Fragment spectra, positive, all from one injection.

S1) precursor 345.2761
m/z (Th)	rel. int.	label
105.0323	39	C7H5O+
119.0849	5	C9H11+
133.0998	7	C10H13+
135.1160	7	C10H15+
163.0757	24	C10H11O2+ (C8H26N2O2 lost)
226.2179	100	C14H28NO+ (C4H9NO3 lost)
227.2243	16
263.2032	13	C17H27O2+ (CH10N2O2 lost)
264.2037	6
Assignment: Likely CCCCCCCCCCCC(=O)NCCN(CCO)CC(=O)O or a close isomer (C18H36N2O4, [M+H]+). RT 5.1 min.
Possible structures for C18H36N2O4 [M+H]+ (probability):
CCCCCCCCCCCC(=O)NCCN(CCO)CC(=O)O, p=0.75
other, p=0.25

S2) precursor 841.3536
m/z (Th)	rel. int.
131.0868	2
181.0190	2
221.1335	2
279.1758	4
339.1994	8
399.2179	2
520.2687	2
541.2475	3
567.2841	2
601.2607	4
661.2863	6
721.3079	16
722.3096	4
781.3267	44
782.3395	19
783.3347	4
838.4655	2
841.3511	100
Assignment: Losses from the precursor: C2H4O2 to 781.3267, C6H12O6 to 661.2863. RT 5.7 min.

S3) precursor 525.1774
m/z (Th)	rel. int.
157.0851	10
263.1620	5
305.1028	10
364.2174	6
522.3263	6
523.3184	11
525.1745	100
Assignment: C26H30NaO10+; most likely C26H30O10 as [M+Na]+. No structure assigned. Another ion of the same compound would help confirm this. RT 6.2 min.

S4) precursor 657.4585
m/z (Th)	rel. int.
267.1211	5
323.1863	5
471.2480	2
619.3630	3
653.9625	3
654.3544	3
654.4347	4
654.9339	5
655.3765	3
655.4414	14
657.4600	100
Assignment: Formula candidates: C36H65O10+ 0.08. RT 8.2 min.

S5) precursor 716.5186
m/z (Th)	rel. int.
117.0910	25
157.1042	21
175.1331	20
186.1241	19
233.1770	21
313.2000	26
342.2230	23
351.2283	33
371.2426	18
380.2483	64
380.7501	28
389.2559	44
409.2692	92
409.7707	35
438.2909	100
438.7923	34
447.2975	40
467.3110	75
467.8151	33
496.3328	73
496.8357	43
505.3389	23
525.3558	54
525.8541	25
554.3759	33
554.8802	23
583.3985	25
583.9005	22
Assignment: Ion formula probably C35H74NO13+. This spectrum alone may not be enough to confirm it. RT 10.0 min.

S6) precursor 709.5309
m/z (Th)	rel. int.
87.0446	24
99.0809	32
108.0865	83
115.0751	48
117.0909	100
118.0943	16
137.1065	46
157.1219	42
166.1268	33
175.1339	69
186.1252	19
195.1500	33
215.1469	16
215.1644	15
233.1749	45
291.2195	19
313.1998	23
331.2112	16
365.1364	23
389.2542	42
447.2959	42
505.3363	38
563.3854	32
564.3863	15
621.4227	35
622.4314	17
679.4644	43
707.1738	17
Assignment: Low-mass fragments fit 87.0446 C4H7O2+. RT 10.0 min.

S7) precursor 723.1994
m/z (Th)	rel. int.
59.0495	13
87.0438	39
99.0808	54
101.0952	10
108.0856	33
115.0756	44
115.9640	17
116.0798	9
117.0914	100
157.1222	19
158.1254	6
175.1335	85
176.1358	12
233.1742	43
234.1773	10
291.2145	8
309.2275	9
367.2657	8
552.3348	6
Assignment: Low-mass fragments fit 87.0438 C4H7O2+, 59.0495 C3H7O+. RT 10.6 min.

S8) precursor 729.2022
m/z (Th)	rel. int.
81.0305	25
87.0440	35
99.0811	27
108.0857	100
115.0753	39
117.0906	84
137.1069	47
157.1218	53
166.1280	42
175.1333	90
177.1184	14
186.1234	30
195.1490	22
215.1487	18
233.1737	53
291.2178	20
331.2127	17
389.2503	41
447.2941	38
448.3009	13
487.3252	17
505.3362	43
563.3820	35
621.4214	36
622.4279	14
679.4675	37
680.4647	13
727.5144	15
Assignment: Low-mass fragments fit 87.0440 C4H7O2+. RT 10.7 min.

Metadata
Sample origin: Homo sapiens
Mass spectrometer: maXis
Preparation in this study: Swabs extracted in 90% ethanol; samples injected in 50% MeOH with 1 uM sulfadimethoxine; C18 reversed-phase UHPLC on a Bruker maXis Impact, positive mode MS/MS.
Clinical group: pregnant
Treatment: after probiotic supplement
Method: C18 RP-UHPLC, positive, Bruker maXis Impact
Material: rectal swab
Project: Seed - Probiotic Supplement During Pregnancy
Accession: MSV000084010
